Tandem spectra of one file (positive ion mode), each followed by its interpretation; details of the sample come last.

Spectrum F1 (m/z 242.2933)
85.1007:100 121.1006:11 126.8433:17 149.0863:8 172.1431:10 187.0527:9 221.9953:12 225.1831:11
No formula scored well. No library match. tR 422 s.

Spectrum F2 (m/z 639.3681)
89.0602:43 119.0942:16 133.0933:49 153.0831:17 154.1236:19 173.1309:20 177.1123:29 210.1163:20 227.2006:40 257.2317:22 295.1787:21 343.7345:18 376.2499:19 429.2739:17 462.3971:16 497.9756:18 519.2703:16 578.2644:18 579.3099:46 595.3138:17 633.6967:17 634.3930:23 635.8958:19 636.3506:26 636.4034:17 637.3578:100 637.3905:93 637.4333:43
By mass alone: 154.1236 C9H16NO+, 89.0602 C4H9O2+. No formula scored well. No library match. tR 404 s.

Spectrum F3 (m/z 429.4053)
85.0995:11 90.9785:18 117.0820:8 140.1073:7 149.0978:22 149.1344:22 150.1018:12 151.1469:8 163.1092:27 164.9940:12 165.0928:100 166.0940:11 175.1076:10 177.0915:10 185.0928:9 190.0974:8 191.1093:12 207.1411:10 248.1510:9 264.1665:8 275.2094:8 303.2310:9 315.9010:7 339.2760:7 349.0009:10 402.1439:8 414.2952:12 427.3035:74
By mass alone: 150.1018 C8H12N3+, 140.1073 C8H14NO+. No formula scored well. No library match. tR 569 s.

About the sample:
Species: Homo sapiens
Mass spectrometer: maXis
Preparation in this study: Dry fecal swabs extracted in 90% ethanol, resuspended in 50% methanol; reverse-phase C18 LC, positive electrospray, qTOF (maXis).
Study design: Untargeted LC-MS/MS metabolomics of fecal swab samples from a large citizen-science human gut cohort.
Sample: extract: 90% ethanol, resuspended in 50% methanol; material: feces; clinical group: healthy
Data set: AmericanGut3K dataset
